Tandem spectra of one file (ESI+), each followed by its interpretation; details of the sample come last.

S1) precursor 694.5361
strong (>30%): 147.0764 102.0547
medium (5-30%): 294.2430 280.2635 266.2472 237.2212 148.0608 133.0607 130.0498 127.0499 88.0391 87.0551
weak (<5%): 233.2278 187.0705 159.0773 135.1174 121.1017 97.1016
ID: Tentative formulas, best first: C39H72N3O7+ 0.11. Low-mass fragments fit 148.0608 C5H10NO4+, 147.0764 C5H11N2O3+, 130.0498 C5H8NO3+, 127.0499 C5H7N2O2+, 102.0547 C4H8NO2+, 88.0391 C3H6NO2+, 87.0551 C3H7N2O+. Observed at 23.3 min.

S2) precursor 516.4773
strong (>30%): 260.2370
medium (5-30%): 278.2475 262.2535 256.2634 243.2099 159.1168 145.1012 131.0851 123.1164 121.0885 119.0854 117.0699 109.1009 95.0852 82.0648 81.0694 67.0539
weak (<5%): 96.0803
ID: Probably Cer 34:3;O2, C34H63NO3, as [M+H-H2O]+. Observed at 23.5 min.
Fragment ions: 67.0539 = C5H7+; 81.0694 = C6H9+; 82.0648 = C5H8N+; 95.0852 = C7H11+; 96.0803 = C6H10N+; 109.1009 = C8H13+; 117.0699 = C9H9+; 119.0854 = C9H11+; 123.1164 = C9H15+; 131.0851 = C10H11+; 145.1012 = C11H13+; 159.1168 = C12H15+; 243.2099 = C18H27+; 256.2634 = C16H34NO+; 260.2370 = C18H30N+; 262.2535 = C18H32N+; 278.2475 = C18H32NO+

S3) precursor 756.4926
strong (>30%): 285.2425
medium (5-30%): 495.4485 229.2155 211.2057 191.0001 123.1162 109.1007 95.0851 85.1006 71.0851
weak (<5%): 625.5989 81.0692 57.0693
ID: Probably SQDG 28:0, C37H70O12S, as [M+NH4]+. Observed at 24.6 min.
Fragment ions: 57.0693 = C4H9+; 71.0851 = C5H11+; 81.0692 = C6H9+; 85.1006 = C6H13+; 95.0851 = C7H11+; 109.1007 = C8H13+; 123.1162 = C9H15+; 191.0001 = C6H7O5S+; 211.2057 = C14H27O+; 229.2155 = C14H29O2+; 285.2425 = C17H33O3+

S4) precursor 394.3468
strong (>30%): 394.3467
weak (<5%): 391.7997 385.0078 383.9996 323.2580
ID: Ion formula probably C28H44N+. This ion alone may not settle the call. Observed at 22.9 min.

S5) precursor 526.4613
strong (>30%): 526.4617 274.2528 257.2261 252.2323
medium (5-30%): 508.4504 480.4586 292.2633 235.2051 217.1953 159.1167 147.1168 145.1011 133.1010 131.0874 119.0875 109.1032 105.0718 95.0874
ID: A weak lead: Cer 35:5;O2, C35H61NO3, [M+H-H2O]+. Observed at 22.8 min.
Fragment ions: 133.1010 = C10H13+; 145.1011 = C11H13+; 147.1168 = C11H15+; 159.1167 = C12H15+; 217.1953 = C16H25+; 235.2051 = C16H27O+; 252.2323 = C16H30NO+; 257.2261 = C19H29+; 274.2528 = C19H32N+; 292.2633 = C19H34NO+; 508.4504 = C35H58NO+; 526.4617 = C35H60NO2+ precursor

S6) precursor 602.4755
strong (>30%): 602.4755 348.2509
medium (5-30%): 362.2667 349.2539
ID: [M+Na]+ of C35H65NO5; a weak lead is COC(=O)CNC(=O)CC(CCCCCCCCCCCC(C)C)OC(=O)CCC=CCCCCCCCC(C)C or something close to it. Likely class: Carboxylic acids and derivatives. Observed at 24.8 min.
Possible structures for C35H65NO5 [M+Na]+ (probability): 2-[9-[(Z)-hexadec-9-enoyl]oxyheptadecanoylamino]acetic acid, CCCCCCC=CCCCCCCCC(=O)OC(CCCCCCCC)CCCCCCCC(=O)NCC(=O)O 0.18; COC(=O)CNC(=O)CC(CCCCCCCCCCCC(C)C)OC(=O)CCC=CCCCCCCCC(C)C 0.07; CC(C)CCCCCCCCC=CCCC(=O)OC(CCCCCCCCCCCC(C)C)CC(=O)NCC(=O)O (in silico) 0.04; not listed 0.71
Fragment ions: 348.2509 = C19H35NNaO3+; 362.2667 = C20H37NNaO3+; 602.4755 = C35H65NNaO5+ precursor

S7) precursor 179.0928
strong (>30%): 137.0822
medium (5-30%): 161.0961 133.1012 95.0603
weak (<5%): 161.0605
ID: Ion formula probably C8H11N4O+. Observed at 26.0 min.
Fragment ions: 95.0603 = C5H7N2+; 137.0822 = C6H9N4+

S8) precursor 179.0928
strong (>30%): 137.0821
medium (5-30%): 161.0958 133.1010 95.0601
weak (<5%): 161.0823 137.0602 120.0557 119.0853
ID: Ion formula probably C8H11N4O+. Observed at 26.8 min.
Fragment ions: 95.0601 = C5H7N2+; 137.0821 = C6H9N4+

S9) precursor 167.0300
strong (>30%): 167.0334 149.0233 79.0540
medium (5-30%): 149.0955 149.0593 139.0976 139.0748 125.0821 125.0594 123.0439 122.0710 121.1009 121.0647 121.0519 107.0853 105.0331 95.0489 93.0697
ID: Low-mass fragments fit 95.0489 C6H7O+. Observed at 26.0 min.

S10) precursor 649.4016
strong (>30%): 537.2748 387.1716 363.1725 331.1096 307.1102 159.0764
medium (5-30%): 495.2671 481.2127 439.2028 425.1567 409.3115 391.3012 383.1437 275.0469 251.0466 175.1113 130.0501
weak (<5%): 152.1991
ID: Low-mass fragments fit 159.0764 C6H11N2O3+, 130.0501 C5H8NO3+. Observed at 23.4 min.

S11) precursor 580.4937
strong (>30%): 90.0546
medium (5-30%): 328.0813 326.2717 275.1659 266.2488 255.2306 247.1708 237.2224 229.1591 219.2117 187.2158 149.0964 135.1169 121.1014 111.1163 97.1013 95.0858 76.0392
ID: C35H66NO5+; most likely C35H65NO5 as [M+H]+. No structure assigned. Likely class: Carboxylic acids and derivatives. This scan alone may not settle the call. Observed at 24.5 min.
Possible structures for C35H65NO5 [M+H]+ (probability): COC(=O)CNC(=O)CC(CCCCCCCCCCCC(C)C)OC(=O)CCC=CCCCCCCCC(C)C 0.42; not listed 0.58
Fragment ions: 76.0392 = C2H6NO2+; 90.0546 = C3H8NO2+; 95.0858 = C7H11+; 97.1013 = C7H13+; 111.1163 = C8H15+; 121.1014 = C9H13+; 135.1169 = C10H15+; 149.0964 = C10H13O+; 229.1591 = C16H21O+

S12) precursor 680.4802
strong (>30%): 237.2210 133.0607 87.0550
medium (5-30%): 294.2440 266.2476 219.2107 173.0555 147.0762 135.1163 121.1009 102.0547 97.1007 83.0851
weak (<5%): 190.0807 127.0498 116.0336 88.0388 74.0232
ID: Composition C42H67NO4P+; not identified further. This ion alone may not settle the call. Some main peaks are unassigned, so the spectrum may be mixed. Observed at 23.0 min.

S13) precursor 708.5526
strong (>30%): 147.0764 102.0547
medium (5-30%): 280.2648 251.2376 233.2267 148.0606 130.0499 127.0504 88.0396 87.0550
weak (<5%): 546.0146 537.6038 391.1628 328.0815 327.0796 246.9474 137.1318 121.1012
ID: Ion formula probably C40H74N3O7+. This ion alone may not settle the call. Observed at 23.7 min.
Fragment ions: 87.0550 = C3H7N2O+; 88.0396 = C3H6NO2+; 102.0547 = C4H8NO2+; 121.1012 = C9H13+; 127.0504 = C5H7N2O2+; 130.0499 = C5H8NO3+; 137.1318 = C10H17+; 147.0764 = C5H11N2O3+; 148.0606 = C5H10NO4+; 233.2267 = C17H29+; 251.2376 = C17H31O+

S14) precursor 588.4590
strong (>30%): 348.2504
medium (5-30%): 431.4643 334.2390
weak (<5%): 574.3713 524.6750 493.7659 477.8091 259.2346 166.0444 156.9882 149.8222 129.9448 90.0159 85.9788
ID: C34H63NNaO5+; most likely C34H63NO5 as [M+Na]+. No structure assigned. Likely class: Carboxylic acids and derivatives. This scan alone may not settle the call. Observed at 24.0 min.
Possible structures for C34H63NO5 [M+Na]+ (probability): CC(C)CCCCCCCC=CCCC(=O)OC(CCCCCCCCCCCC(C)C)CC(=O)NCC(=O)O 0.28; CCCCCC=CCCCCCCCC(=O)OC(CCCCCCCC)CCCCCCCC(=O)NCC(=O)O 0.13; 2-[9-[(Z)-tetradec-9-enoyl]oxyoctadecanoylamino]acetic acid, CCCCC=CCCCCCCCC(=O)OC(CCCCCCCCC)CCCCCCCC(=O)NCC(=O)O 0.03; not listed 0.56
Fragment ions: 348.2504 = C19H35NNaO3+

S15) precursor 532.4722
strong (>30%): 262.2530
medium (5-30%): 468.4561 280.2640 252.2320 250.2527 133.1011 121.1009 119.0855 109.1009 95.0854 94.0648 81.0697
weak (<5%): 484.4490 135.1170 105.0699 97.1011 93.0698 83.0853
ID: A weak lead: Cer 34:4;O2, C34H61NO3, [M+H]+. Observed at 23.1 min.
Fragment ions: 81.0697 = C6H9+; 93.0698 = C7H9+; 94.0648 = C6H8N+; 95.0854 = C7H11+; 105.0699 = C8H9+; 109.1009 = C8H13+; 119.0855 = C9H11+; 121.1009 = C9H13+; 133.1011 = C10H13+; 250.2527 = C17H32N+; 252.2320 = C16H30NO+; 262.2530 = C18H32N+; 280.2640 = C18H34NO+; 468.4561 = C33H58N+

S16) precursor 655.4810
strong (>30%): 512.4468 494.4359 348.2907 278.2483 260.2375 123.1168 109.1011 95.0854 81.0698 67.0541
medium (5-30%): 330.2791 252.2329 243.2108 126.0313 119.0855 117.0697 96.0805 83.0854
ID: Tentative formulas, best first: C36H68N2O6P+ 0.11. Low-mass fragments fit 123.1168 C9H15+, 119.0855 C9H11+, 117.0697 C9H9+, 109.1011 C8H13+, 96.0805 C6H10N+, 95.0854 C7H11+, 83.0854 C6H11+, 81.0698 C6H9+, 67.0541 C5H7+. Observed at 24.9 min.

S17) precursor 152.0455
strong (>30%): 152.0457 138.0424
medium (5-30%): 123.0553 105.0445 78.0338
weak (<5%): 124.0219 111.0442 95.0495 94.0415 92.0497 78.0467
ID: Composition C6H6N3O2+; not identified further. Observed at 26.8 min.

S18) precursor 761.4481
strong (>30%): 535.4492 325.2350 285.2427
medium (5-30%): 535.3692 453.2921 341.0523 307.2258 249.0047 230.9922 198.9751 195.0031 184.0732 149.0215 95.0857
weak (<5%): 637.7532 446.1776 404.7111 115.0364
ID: C37H70NaO12S+; most likely C37H70O12S as [M+Na]+. No structure assigned. Likely class: Glycerolipids. This scan alone may not settle the call. Observed at 24.7 min.
Fragment ions: 95.0857 = C7H11+; 115.0364 = C3H8NaO3+; 149.0215 = C6H6NaO3+; 249.0047 = C6H10NaO7S+; 285.2427 = C17H33O3+; 307.2258 = C19H31O3+; 325.2350 = C17H34NaO4+

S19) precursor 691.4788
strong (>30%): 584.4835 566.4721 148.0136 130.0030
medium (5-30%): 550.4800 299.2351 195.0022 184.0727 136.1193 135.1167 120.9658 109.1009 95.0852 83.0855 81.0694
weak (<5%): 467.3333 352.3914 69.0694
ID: Low-mass fragments fit 135.1167 C10H15+, 109.1009 C8H13+, 95.0852 C7H11+, 83.0855 C6H11+. Observed at 24.9 min.

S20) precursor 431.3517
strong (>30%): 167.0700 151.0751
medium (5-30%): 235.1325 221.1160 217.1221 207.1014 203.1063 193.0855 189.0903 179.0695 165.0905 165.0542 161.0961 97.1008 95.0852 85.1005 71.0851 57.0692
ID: C28H47O3+; most likely C28H46O3 as [M+H]+. No structure assigned. Observed at 23.4 min.
Possible structures for C28H46O3 [M+H]+ (probability): CC(=CCC1=C(O)C(C)=C(C)C(=O)C1=O)CCCC(C)CCCC(C)CCCC(C)C 0.25; CC1=C(C)C2=C(CCC(C)(CCCC(C)CCCC(C)CCCC(C)C)O2)C(=O)C1=O 0.19; 2-hexadecyl-2,7,8-trimethyl-3,4-dihydrochromene-5,6-dione, CCCCCCCCCCCCCCCCC1(C)CCC2=C(O1)C(C)=C(C)C(=O)C2=O 0.03; not listed 0.53
Fragment ions: 57.0692 = C4H9+; 71.0851 = C5H11+; 85.1005 = C6H13+; 95.0852 = C7H11+; 97.1008 = C7H13+; 151.0751 = C9H11O2+; 161.0961 = C11H13O+; 165.0542 = C9H9O3+; 165.0905 = C10H13O2+; 167.0700 = C9H11O3+; 179.0695 = C10H11O3+; 189.0903 = C12H13O2+; 193.0855 = C11H13O3+; 203.1063 = C13H15O2+; 207.1014 = C12H15O3+; 217.1221 = C14H17O2+; 235.1325 = C14H19O3+

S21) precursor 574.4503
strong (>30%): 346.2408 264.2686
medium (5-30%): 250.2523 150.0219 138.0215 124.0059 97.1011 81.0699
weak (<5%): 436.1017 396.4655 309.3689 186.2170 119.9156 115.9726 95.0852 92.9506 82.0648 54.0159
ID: C32H64NO5S+; most likely C32H63NO5S as [M+H]+. No structure assigned. Likely class: Fatty Acyls. Observed at 22.7 min.
Possible structures for C32H63NO5S [M+H]+ (probability): CCCCCCCCCCCCCC=CC(O)C(CS(=O)(=O)O)NC(=O)CCCCCCCCCCCCC 0.38; not listed 0.62
Fragment ions: 81.0699 = C6H9+; 82.0648 = C5H8N+; 95.0852 = C7H11+; 97.1011 = C7H13+; 124.0059 = C2H6NO3S+; 138.0215 = C3H8NO3S+; 150.0219 = C4H8NO3S+; 250.2523 = C17H32N+; 264.2686 = C18H34N+; 346.2408 = C18H36NO3S+

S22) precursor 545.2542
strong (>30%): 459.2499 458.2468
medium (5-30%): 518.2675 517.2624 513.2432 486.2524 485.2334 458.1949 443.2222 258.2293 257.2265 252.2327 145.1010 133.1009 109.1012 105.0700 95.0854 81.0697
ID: Mass differences fit C2H4O2 to 485.2334. Low-mass fragments fit 145.1010 C11H13+, 133.1009 C10H13+, 109.1012 C8H13+, 105.0700 C8H9+, 95.0854 C7H11+, 81.0697 C6H9+. Observed at 22.8 min.

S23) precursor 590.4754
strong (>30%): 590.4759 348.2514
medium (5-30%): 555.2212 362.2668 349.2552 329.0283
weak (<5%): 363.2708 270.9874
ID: [M+Na]+ of C34H65NO5; a weak lead is CC(C)CCCCCCCCCCCC(=O)OC(CCCCCCCCCCCC(C)C)CC(=O)NCC(=O)O or something close to it. Likely class: Carboxylic acids and derivatives. This ion alone may not settle the call. Observed at 24.8 min.
Fragment ions: 348.2514 = C19H35NNaO3+; 362.2668 = C20H37NNaO3+; 590.4759 = C34H65NNaO5+ precursor

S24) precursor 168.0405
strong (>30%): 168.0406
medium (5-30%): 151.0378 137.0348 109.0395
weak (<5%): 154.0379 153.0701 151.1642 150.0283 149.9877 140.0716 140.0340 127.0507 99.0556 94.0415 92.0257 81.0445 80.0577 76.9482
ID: Tentative formulas, best first: C6H6N3O3+ 0.94. If right, neutral C6H5N3O3, [M+H]+. Assuming C6H6N3O3+: assigned ions: 109.0395 C5H5N2O+, 81.0445 C4H5N2+. Observed at 26.9 min.

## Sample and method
Source given for the study: environmental samples
MS platform: Q Exactive
Preparation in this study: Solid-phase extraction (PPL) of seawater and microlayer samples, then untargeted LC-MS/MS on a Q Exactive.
Setting: seaspray mesocosm
Material: total organic matter
Extract: solid-phase extraction (PPL)
Title: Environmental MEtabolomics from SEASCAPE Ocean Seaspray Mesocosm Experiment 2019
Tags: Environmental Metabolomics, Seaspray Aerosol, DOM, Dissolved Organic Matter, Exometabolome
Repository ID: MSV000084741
